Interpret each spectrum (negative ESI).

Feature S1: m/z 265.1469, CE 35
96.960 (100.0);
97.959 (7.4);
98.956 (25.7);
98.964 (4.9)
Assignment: [M-H]- of C12H26O4S; a weak lead is Dodecyl sulfate, CCCCCCCCCCCCOS(=O)(=O)O or something close to it. Likely class: Organic sulfuric acids and derivatives. RT = 647 s.
Fragment ions: 96.960 = HO4S-
Ranked candidates for C12H26O4S [M-H]-: Dodecyl sulfate, CCCCCCCCCCCCOS(=O)(=O)O 0.66 | not listed 0.34

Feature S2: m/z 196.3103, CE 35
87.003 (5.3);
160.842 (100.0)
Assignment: Likely inorganic or metal-containing ion. RT = 643 s

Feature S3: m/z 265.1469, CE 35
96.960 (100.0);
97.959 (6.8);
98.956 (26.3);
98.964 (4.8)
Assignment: [M-H]- of C12H26O4S; a weak lead is Dodecyl sulfate, CCCCCCCCCCCCOS(=O)(=O)O or something close to it. Likely class: Organic sulfuric acids and derivatives. RT = 645 s.
Fragment ions: 96.960 = HO4S-
Ranked candidates for C12H26O4S [M-H]-: Dodecyl sulfate, CCCCCCCCCCCCOS(=O)(=O)O 0.66 | not listed 0.34

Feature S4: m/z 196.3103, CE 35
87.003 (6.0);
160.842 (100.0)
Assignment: Likely inorganic or metal-containing ion. RT = 647 s

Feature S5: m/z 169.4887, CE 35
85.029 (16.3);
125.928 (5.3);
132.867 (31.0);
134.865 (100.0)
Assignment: Likely inorganic or metal-containing ion. RT = 646 s

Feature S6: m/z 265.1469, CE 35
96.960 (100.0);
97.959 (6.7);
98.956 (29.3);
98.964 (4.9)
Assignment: [M-H]- of C12H26O4S; a weak lead is Dodecyl sulfate, CCCCCCCCCCCCOS(=O)(=O)O or something close to it. Likely class: Organic sulfuric acids and derivatives. RT = 644 s.
Fragment ions: 96.960 = HO4S-
Ranked candidates for C12H26O4S [M-H]-: Dodecyl sulfate, CCCCCCCCCCCCOS(=O)(=O)O 0.66 | not listed 0.34

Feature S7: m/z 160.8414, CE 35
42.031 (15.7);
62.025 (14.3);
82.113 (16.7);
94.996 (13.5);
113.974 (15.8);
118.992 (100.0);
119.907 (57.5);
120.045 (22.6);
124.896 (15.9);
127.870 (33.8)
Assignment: Likely inorganic or metal-containing ion. RT = 646 s

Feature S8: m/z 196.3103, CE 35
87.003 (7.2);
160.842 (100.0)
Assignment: Likely inorganic or metal-containing ion. RT = 645 s

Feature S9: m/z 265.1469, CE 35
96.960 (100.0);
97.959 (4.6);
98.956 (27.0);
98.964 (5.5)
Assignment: [M-H]- of C12H26O4S; a weak lead is Dodecyl sulfate, CCCCCCCCCCCCOS(=O)(=O)O or something close to it. Likely class: Organic sulfuric acids and derivatives. RT = 642 s.
Fragment ions: 96.960 = HO4S-
Ranked candidates for C12H26O4S [M-H]-: Dodecyl sulfate, CCCCCCCCCCCCOS(=O)(=O)O 0.66 | not listed 0.34

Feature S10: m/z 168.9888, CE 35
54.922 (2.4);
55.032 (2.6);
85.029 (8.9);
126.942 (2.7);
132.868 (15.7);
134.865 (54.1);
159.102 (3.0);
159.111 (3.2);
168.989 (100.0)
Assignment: Likely inorganic or metal-containing ion. RT = 648 s

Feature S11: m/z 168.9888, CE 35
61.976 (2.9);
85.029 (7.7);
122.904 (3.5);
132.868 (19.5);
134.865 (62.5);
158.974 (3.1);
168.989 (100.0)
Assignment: Likely inorganic or metal-containing ion. RT = 645 s

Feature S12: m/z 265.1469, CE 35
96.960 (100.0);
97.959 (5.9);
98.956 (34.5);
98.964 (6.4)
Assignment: [M-H]- of C12H26O4S; a weak lead is Dodecyl sulfate, CCCCCCCCCCCCOS(=O)(=O)O or something close to it. Likely class: Organic sulfuric acids and derivatives. RT = 643 s.
Fragment ions: 96.960 = HO4S-
Ranked candidates for C12H26O4S [M-H]-: Dodecyl sulfate, CCCCCCCCCCCCOS(=O)(=O)O 0.66 | not listed 0.34

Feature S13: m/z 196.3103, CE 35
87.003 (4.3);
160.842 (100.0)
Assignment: Likely inorganic or metal-containing ion. RT = 644 s

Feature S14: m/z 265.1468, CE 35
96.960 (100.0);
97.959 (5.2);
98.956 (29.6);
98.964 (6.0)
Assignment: [M-H]- of C12H26O4S; a weak lead is Dodecyl sulfate, CCCCCCCCCCCCOS(=O)(=O)O or something close to it. Likely class: Organic sulfuric acids and derivatives. RT = 646 s.
Fragment ions: 96.960 = HO4S-
Ranked candidates for C12H26O4S [M-H]-: Dodecyl sulfate, CCCCCCCCCCCCOS(=O)(=O)O 0.66 | not listed 0.34

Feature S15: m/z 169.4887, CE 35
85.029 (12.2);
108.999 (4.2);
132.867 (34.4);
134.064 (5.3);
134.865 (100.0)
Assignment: Likely inorganic or metal-containing ion. RT = 642 s

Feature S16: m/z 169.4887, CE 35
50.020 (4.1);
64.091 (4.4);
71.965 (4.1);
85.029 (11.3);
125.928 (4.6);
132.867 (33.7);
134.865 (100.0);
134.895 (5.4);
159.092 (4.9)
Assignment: Likely inorganic or metal-containing ion. RT = 644 s

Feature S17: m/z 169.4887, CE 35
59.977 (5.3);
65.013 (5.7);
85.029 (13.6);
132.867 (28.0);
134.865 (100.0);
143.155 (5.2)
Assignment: Likely inorganic or metal-containing ion. RT = 647 s

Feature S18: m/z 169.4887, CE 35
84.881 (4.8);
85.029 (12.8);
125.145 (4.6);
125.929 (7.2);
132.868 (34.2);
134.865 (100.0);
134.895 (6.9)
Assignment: Likely inorganic or metal-containing ion. RT = 643 s

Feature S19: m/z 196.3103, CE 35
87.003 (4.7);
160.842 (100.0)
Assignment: Likely inorganic or metal-containing ion. RT = 646 s

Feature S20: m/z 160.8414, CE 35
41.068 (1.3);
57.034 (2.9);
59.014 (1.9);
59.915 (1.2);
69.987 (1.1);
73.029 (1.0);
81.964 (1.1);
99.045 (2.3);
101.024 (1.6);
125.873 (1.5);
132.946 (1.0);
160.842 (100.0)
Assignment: Likely inorganic or metal-containing ion. A better scan would help confirm this. RT = 648 s

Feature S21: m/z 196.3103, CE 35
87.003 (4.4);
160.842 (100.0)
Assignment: Likely inorganic or metal-containing ion. RT = 642 s

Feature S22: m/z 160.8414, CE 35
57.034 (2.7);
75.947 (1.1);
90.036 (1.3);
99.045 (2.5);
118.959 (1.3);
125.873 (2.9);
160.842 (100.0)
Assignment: Likely inorganic or metal-containing ion. A better scan would help confirm this. RT = 646 s

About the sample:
Mass spectrometer: Thermo Orbitrap Exploris 480
This injection: run type: pooled QC; chromatography: Reversed phase; ACQUITY UPLC HSS C18 (100 x 2.1mm,1.8um); material: Urine
Study: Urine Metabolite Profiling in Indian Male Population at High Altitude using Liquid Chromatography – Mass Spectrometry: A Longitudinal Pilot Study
